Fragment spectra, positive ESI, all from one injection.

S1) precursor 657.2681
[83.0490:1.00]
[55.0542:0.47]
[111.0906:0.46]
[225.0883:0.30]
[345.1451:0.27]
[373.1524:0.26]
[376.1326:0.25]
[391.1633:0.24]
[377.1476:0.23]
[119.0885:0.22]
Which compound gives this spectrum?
By mass alone: 55.0542 C4H7+. Formula: undetermined. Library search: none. Observed at 25.5 min.

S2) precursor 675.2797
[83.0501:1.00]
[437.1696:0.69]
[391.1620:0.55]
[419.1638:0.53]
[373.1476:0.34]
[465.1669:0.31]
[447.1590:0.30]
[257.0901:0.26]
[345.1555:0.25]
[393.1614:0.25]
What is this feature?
Formula: undetermined. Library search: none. Observed at 25.5 min.

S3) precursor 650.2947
[437.1723:1.00]
[455.1808:0.88] C29H27O5+
[225.0888:0.78]
[456.1852:0.51] C21H30NO10+
[409.1772:0.47] C28H25O3+
[395.1634:0.40] C27H23O3+
[83.0484:0.38] C5H7O+
[111.0889:0.34]
[419.1617:0.33]
[497.1903:0.31]
Annotation?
Ion formula probably C36H44NO10+. The call may need more than this one scan. (p = 0.51). Observed at 25.5 min.

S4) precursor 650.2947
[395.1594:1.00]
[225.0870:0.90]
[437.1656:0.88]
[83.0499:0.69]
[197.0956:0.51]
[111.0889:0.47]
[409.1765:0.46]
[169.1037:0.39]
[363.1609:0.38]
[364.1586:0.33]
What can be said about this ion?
By mass alone: 83.0499 C5H7O+. Formula: undetermined. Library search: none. Observed at 25.5 min.

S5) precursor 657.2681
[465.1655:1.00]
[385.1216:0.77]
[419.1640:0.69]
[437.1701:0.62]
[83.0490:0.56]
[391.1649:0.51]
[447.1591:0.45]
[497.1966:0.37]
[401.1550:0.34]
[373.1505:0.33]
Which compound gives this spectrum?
Formula: undetermined. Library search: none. Observed at 25.5 min.

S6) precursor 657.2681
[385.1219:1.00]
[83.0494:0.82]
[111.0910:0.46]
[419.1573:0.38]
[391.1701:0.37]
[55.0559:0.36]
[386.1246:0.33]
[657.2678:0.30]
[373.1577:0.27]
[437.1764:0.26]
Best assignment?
By mass alone: 111.0910 C6H11N2+, 83.0494 C5H7O+. Formula: undetermined. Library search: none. Observed at 25.5 min.

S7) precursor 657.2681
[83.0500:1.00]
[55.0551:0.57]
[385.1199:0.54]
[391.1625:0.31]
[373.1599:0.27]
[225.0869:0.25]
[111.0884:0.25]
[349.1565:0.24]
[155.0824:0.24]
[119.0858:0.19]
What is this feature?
By mass alone: 119.0858 C9H11+, 55.0551 C4H7+. Formula: undetermined. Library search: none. Observed at 25.5 min.

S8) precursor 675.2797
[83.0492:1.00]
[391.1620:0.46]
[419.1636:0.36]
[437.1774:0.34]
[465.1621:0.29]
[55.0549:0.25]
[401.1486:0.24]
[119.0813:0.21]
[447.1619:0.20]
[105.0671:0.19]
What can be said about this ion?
By mass alone: 55.0549 C4H7+. Formula: undetermined. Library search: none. Observed at 25.5 min.

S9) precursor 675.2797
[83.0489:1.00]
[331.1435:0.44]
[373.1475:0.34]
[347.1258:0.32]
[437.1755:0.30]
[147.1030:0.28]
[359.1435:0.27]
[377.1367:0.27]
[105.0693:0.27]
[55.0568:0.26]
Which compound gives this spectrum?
By mass alone: 105.0693 C8H9+. Formula: undetermined. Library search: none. Observed at 25.6 min.

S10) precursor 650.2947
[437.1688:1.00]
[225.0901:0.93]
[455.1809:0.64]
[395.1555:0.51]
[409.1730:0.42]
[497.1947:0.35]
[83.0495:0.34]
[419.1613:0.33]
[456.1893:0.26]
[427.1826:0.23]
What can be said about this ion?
By mass alone: 83.0495 C5H7O+. Formula: undetermined. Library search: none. Observed at 25.6 min.

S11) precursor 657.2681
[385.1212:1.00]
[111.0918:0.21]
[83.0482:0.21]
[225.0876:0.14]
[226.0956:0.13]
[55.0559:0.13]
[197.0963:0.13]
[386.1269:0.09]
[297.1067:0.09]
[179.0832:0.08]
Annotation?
By mass alone: 111.0918 C6H11N2+. Formula: undetermined. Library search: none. Observed at 25.6 min.

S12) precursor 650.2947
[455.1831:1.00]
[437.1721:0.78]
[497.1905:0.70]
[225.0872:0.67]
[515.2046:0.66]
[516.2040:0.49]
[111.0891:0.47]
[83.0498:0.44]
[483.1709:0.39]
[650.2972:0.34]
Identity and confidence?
By mass alone: 83.0498 C5H7O+. Formula: undetermined. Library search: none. Observed at 25.6 min.

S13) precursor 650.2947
[225.0881:1.00]
[437.1711:1.00]
[455.1812:1.00]
[409.1725:0.72] C23H25N2O5+
[111.0910:0.60] C6H11N2+
[83.0489:0.60] C5H7O+
[183.0768:0.55] C8H11N2O3+
[497.1967:0.46]
[227.1089:0.45]
[438.1762:0.42]
Identity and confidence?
Ion formula probably C37H40N5O6+. (p = 0.57). Observed at 25.6 min.

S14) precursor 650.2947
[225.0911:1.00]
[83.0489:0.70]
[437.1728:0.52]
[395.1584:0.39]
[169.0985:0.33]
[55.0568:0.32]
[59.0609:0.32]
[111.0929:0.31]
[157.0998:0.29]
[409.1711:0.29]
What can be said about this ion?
By mass alone: 59.0609 C2H7N2+. Formula: undetermined. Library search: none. Observed at 25.6 min.

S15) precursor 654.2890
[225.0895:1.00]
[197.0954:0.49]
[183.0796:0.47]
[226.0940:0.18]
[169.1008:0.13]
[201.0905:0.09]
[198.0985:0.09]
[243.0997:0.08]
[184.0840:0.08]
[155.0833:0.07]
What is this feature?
By mass alone: 169.1008 C13H13+. Formula: undetermined. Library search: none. Observed at 25.7 min.

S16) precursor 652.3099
[225.0901:1.00]
[243.1005:0.49] C15H15O3+
[275.1248:0.28]
[467.1841:0.27] C30H27O5+
[183.0777:0.23] C11H9N3+•
[197.0948:0.15] C14H13O+
[451.1858:0.13]
[226.0932:0.13]
[567.2299:0.11] C33H33N3O6+•
[585.2353:0.11]
Identity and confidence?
Ion formula probably C37H42N5O6+. (p = 0.56). Observed at 25.8 min.

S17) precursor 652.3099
[225.0885:1.00]
[183.0793:0.48] C13H11O+
[243.0992:0.31] C15H15O3+
[197.0945:0.20] C14H13O+
[226.0941:0.15]
[223.0726:0.12] C15H11O2+
[215.1052:0.11] C14H15O2+
[241.0812:0.09]
[83.0492:0.09] C5H7O+
[449.1754:0.07] C23H29O9+
Best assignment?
C36H46NO10+; most likely C36H42O10 as [M+NH4]+. No structure assigned. (p = 0.82). Observed at 25.8 min.

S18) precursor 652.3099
[225.0896:1.00]
[183.0790:0.52] C13H11O+
[197.0967:0.45]
[155.0848:0.17] C12H11+
[226.0914:0.16]
[243.0991:0.15] C15H15O3+
[201.0908:0.14] C13H13O2+
[215.1023:0.14]
[83.0491:0.12] C5H7O+
[169.1009:0.12] C13H13+
What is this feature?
C36H46NO10+; most likely C36H42O10 as [M+NH4]+. No structure assigned. (p = 0.82). Observed at 25.8 min.

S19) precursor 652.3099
[225.0899:1.00]
[243.1001:0.69] C15H15O3+
[275.1241:0.50] C11H19N2O6+
[467.1842:0.36] C30H27O5+
[183.0799:0.35] C13H11O+
[439.1909:0.17]
[485.1913:0.17] C30H29O6+
[226.0931:0.16]
[197.0961:0.16] C14H13O+
[468.1858:0.14]
What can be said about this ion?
Ion formula probably C37H42N5O6+. (p = 0.56). Observed at 25.8 min.

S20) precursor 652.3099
[225.0891:1.00]
[183.0792:0.47] C13H11O+
[243.0995:0.36] C15H15O3+
[197.0936:0.28] C14H13O+
[226.0929:0.20]
[213.0902:0.13] C14H13O2+
[223.0734:0.12] C15H11O2+
[83.0500:0.12]
[467.1815:0.12]
[227.1018:0.09]
Best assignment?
C36H46NO10+; most likely C36H42O10 as [M+NH4]+. No structure assigned. (p = 0.83). Observed at 25.8 min.

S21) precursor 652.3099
[225.0890:1.00]
[183.0793:0.63] C13H11O+
[197.0942:0.52] C14H13O+
[243.0995:0.19] C15H15O3+
[169.1013:0.15] C13H13+
[226.0946:0.15]
[155.0850:0.15] C12H11+
[201.0910:0.14] C13H13O2+
[215.1054:0.13] C14H15O2+
[83.0492:0.12] C5H7O+
Identity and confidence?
C36H46NO10+; most likely C36H42O10 as [M+NH4]+. No structure assigned. (p = 0.83). Observed at 25.8 min.

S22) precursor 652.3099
[225.0893:1.00]
[243.1000:0.68] C15H15O3+
[275.1273:0.46]
[467.1839:0.45] C30H27O5+
[183.0779:0.39] C11H9N3+•
[439.1887:0.18] C29H27O4+
[485.1912:0.18] C30H29O6+
[226.0941:0.17]
[83.0489:0.16] C5H7O+
[468.1855:0.15]
Identity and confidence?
Ion formula probably C37H42N5O6+. (p = 0.56). Observed at 25.8 min.

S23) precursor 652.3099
[225.0892:1.00]
[183.0793:0.56] C13H11O+
[243.0994:0.37] C15H15O3+
[197.0947:0.21] C14H13O+
[226.0928:0.15]
[83.0496:0.14] C5H7O+
[467.1819:0.14]
[201.0905:0.11] C13H13O2+
[223.0745:0.11] C15H11O2+
[215.1053:0.11] C14H15O2+
Identity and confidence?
C36H46NO10+; most likely C36H42O10 as [M+NH4]+. No structure assigned. (p = 0.84). Observed at 25.8 min.

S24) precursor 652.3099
[225.0895:1.00]
[183.0796:0.72] C13H11O+
[197.0941:0.56] C14H13O+
[83.0487:0.22] C5H7O+
[243.0998:0.20] C15H15O3+
[226.0920:0.19]
[155.0848:0.16] C12H11+
[215.1063:0.16] C14H15O2+
[201.0892:0.15] C13H13O2+
[223.0735:0.14] C15H11O2+
Which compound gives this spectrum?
C36H46NO10+; most likely C36H42O10 as [M+NH4]+. No structure assigned. (p = 0.84). Observed at 25.8 min.

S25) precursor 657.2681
[383.1439:1.00] C20H24NaO6+
[297.1084:0.89]
[384.1477:0.23]
[657.2637:0.23] C36H42NaO10+ precursor
[298.1095:0.15]
[111.0894:0.06]
Identity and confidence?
Ion formula probably C36H42NaO10+. This ion alone may not settle the call. (p = 0.75). Observed at 25.8 min.

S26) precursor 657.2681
[297.1075:1.00] C16H18NaO4+
[383.1446:0.70]
[384.1494:0.15]
[298.1104:0.14]
[385.1342:0.04]
Identity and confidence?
Ion formula probably C36H42NaO10+. This ion alone may not settle the call. (p = 0.76). Observed at 25.8 min.

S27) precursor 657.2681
[297.1080:1.00] C16H18NaO4+
[383.1445:0.57]
[298.1111:0.15]
[111.0908:0.10]
[384.1486:0.09]
What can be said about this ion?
C36H42NaO10+; most likely C36H42O10 as [M+Na]+. No structure assigned. This ion alone may not settle the call. (p = 0.70). Observed at 25.8 min.

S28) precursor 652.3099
[225.0893:1.00]
[243.1004:0.66] C15H15O3+
[275.1258:0.43]
[467.1831:0.42] C30H27O5+
[183.0790:0.33] C13H11O+
[226.0945:0.18]
[485.1926:0.16] C30H29O6+
[439.1884:0.14] C29H27O4+
[468.1861:0.12]
[449.1735:0.12] C30H25O4+
Best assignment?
Ion formula probably C37H42N5O6+. (p = 0.56). Observed at 25.9 min.

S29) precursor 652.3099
[225.0897:1.00]
[183.0789:0.72] C13H11O+
[197.0949:0.60] C14H13O+
[243.0997:0.22] C15H15O3+
[155.0840:0.19] C12H11+
[226.0923:0.18]
[223.0742:0.16] C15H11O2+
[215.1049:0.15] C14H15O2+
[169.0990:0.14]
[83.0494:0.14] C5H7O+
Which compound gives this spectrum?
C36H46NO10+; most likely C36H42O10 as [M+NH4]+. No structure assigned. (p = 0.84). Observed at 25.9 min.

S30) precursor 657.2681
[383.1451:1.00]
[297.1082:0.95] C16H18NaO4+
[384.1489:0.22]
[657.2645:0.18] C36H42NaO10+ precursor
[298.1109:0.14]
Identity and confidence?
C36H42NaO10+; most likely C36H42O10 as [M+Na]+. No structure assigned. This ion alone may not settle the call. (p = 0.74). Observed at 25.9 min.

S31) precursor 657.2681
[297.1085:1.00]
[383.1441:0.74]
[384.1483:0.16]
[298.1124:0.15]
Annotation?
C36H42NaO10+; most likely C36H42O10 as [M+Na]+. No structure assigned. This ion alone may not settle the call. (p = 0.74). Observed at 25.9 min.

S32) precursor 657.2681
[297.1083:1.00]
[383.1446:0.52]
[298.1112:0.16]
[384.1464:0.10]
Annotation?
Ion formula probably C36H42NaO10+. This ion alone may not settle the call. (p = 0.77). Observed at 25.9 min.

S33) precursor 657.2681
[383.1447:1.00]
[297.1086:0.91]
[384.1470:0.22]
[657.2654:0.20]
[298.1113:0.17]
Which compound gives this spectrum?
Ion formula probably C36H42NaO10+. This ion alone may not settle the call. (p = 0.77). Observed at 25.9 min.

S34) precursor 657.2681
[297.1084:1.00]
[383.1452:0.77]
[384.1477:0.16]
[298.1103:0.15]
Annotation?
C36H42NaO10+; most likely C36H42O10 as [M+Na]+. No structure assigned. This ion alone may not settle the call. (p = 0.71). Observed at 25.9 min.

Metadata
Source: Sarcandra hainanensis
MS platform: 6520B Q-TOF LC/MS
This injection: material: plant extract
Dataset: UPLC-MS/MS data of Sarcandra hainanensis extract
